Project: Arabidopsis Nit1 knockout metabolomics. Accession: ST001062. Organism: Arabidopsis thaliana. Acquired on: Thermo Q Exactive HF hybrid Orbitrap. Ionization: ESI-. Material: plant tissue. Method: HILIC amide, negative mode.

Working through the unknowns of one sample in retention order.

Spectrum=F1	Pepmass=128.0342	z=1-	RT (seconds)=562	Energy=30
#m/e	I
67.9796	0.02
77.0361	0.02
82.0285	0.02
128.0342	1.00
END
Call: Best ion formula, uncertain: C5H6NO3-. May be an in-source fragment.

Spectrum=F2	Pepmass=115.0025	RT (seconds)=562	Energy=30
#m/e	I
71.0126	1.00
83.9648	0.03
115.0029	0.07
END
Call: Ion C4H3O4-, likely [M-H]- of C4H4O4; structure open. A better scan would help confirm this.
Fragment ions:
  71.0126: C3H3O2-
  115.0029: precursor
Chance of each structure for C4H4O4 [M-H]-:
  Fumaric acid, O=C(O)C=CC(=O)O, p=31%
  2-oxooxetane-3-carboxylic acid, O=C(O)C1COC1=O, p=5%
  3-hydroxy-4-oxobut-2-enoic acid, O=CC(O)=CC(=O)O, p=3%
  something else, p=61%

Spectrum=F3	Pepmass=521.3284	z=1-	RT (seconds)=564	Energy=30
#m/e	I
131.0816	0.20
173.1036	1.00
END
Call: Not annotated.

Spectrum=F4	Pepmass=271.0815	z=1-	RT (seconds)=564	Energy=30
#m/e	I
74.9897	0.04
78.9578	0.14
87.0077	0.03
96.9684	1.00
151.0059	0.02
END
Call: Ranked ion formulas (unconfirmed): C6H16N4O6P- (78% of fragment height).

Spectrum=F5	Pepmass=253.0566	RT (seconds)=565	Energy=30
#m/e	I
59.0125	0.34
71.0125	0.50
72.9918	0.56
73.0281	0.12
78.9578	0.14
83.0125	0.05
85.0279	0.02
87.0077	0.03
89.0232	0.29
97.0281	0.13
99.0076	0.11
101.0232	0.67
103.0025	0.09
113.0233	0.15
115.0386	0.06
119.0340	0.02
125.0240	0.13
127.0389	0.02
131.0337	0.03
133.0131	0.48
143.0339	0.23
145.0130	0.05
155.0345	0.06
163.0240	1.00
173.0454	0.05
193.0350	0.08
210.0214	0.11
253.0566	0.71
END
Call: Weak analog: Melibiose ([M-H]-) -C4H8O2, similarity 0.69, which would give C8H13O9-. Ranked ion formulas (unconfirmed): C8H13O9- (92% of fragment height). Assuming C8H13O9-: fragments: 193.0350 C6H9O7-, 173.0454 C7H9O5-, 163.0240 C5H7O6-, 155.0345 C7H7O4-, 145.0130 C5H5O5-, 143.0339 C6H7O4-, 133.0131 C4H5O5-, 125.0240 C6H5O3-, 115.0386 C5H7O3-, 113.0233 C5H5O3-, 103.0025 C3H3O4-, 101.0232 C4H5O3-, 99.0076 C4H3O3-, 97.0281 C5H5O2-, 89.0232 C3H5O3-, 83.0125 C4H3O2-, 73.0281 C3H5O2-, 72.9918 C2HO3-, 71.0125 C3H3O2-, 59.0125 C2H3O2-. Neutral losses: C6H12O6 to 72.9918.

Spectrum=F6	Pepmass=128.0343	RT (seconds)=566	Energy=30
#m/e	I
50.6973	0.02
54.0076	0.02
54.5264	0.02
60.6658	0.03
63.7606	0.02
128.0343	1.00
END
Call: Best ion formula, uncertain: C5H6NO3-. A better scan would help confirm this.

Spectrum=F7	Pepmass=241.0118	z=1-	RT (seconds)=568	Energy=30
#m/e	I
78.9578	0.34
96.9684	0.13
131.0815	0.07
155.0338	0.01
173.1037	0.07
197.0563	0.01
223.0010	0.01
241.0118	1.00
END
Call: Ion C6H10O8P-, likely [M-H]- of C6H11O8P; structure open.
Fragment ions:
  78.9578: O3P-
  96.9684: H2O4P-
  241.0118: precursor
Chance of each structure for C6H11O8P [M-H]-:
  Inositol cyclic phosphate, O=P1(O)OC2C(O)C(O)C(O)C(O)C2O1, p=13%
  O=C1COP(=O)(O)OCC(O)C(O)C1O, p=4%
  something else, p=83%

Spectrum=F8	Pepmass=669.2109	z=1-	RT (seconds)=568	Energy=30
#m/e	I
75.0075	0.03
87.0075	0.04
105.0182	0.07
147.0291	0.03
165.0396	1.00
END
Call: Ranked ion formulas (unconfirmed): C41H33O9- (100% of fragment height). By mass alone: 105.0182 C3H5O4-.

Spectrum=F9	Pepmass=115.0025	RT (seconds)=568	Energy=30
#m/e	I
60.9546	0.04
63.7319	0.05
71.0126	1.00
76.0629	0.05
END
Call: Ion C4H3O4-, likely [M-H]- of C4H4O4; structure open. A better scan would help confirm this.
Fragment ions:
  71.0126: C3H3O2-
Chance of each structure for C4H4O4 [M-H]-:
  Fumaric acid, O=C(O)C=CC(=O)O, p=33%
  3-hydroxy-4-oxobut-2-enoic acid, O=CC(O)=CC(=O)O, p=3%
  something else, p=64%

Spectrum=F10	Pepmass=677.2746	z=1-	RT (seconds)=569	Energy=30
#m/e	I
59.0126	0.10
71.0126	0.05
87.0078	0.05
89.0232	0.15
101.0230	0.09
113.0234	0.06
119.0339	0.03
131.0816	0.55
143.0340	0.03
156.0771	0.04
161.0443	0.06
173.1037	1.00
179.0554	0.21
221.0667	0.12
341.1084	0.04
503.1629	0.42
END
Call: By mass alone: 113.0234 C5H5O3-, 89.0232 C3H5O3-, 71.0126 C3H3O2-, 59.0126 C2H3O2-.

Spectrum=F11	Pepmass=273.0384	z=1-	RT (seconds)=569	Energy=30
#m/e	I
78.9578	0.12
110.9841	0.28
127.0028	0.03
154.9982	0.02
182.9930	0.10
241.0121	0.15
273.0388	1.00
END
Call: Neutral losses: C6H10O5 to 110.9841. By mass alone: 127.0028 C5H3O4-.

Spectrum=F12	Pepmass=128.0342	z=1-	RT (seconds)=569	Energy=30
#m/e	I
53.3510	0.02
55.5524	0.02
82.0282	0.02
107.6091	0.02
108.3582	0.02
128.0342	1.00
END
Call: Best ion formula, uncertain: C5H6NO3-. A better scan would help confirm this.

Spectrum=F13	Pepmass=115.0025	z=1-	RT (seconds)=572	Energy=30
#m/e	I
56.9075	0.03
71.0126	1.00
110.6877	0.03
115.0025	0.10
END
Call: Ion C4H3O4-, likely [M-H]- of C4H4O4; structure open. A better scan would help confirm this.
Fragment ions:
  71.0126: C3H3O2-
  115.0025: precursor
Chance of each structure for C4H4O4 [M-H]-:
  Fumaric acid, O=C(O)C=CC(=O)O, p=33%
  3-hydroxy-4-oxobut-2-enoic acid, O=CC(O)=CC(=O)O, p=3%
  something else, p=64%

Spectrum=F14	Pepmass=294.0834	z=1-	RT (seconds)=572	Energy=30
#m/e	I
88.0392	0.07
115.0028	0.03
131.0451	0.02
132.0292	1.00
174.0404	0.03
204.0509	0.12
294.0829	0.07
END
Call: Tentatively O=C(O)CC(NCC(=O)C(O)C(O)C(O)CO)C(=O)O (C10H17NO9, [M-H]-). Class: Carboxylic acids and derivatives.
Fragment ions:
  88.0392: C3H6NO2-
  132.0292: C4H6NO4-
  204.0509: C7H10NO6-
  294.0829: precursor
Chance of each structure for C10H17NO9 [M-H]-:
  O=C(O)CC(NCC(=O)C(O)C(O)C(O)CO)C(=O)O, p=52%
  O=C(O)CC(NCC1(O)OC(CO)C(O)C1O)C(=O)O, p=4%
  something else, p=44%

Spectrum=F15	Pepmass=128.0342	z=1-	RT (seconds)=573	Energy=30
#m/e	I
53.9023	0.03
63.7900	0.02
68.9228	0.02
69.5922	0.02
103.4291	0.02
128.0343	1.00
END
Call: Best ion formula, uncertain: C5H6NO3-. A better scan would help confirm this.

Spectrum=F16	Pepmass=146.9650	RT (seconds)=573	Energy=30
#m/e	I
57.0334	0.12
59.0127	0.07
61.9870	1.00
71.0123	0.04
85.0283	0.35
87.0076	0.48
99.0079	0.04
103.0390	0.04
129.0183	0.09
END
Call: Not annotated.

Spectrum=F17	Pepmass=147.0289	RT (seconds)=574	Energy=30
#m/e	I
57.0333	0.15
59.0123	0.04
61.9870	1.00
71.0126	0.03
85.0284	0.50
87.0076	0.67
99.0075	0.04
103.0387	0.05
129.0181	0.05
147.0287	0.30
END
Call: Composition C5H7O5-; not identified further.
Fragment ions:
  57.0333: C3H5O-
  85.0284: C4H5O2-
  87.0076: C3H3O3-
  99.0075: C4H3O3-
  103.0387: C4H7O3-
  129.0181: C5H5O4-
  147.0287: precursor

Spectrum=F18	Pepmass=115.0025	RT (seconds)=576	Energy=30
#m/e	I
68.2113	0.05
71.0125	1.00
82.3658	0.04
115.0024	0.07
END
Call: Ion C4H3O4-, likely [M-H]- of C4H4O4; structure open. A better scan would help confirm this.
Fragment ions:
  71.0125: C3H3O2-
  115.0024: precursor
Chance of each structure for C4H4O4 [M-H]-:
  Fumaric acid, O=C(O)C=CC(=O)O, p=27%
  something else, p=73%

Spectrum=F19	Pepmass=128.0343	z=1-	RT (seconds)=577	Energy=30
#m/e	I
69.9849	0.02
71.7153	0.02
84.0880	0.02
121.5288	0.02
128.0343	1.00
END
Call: Best ion formula, uncertain: C5H6NO3-. A better scan would help confirm this.
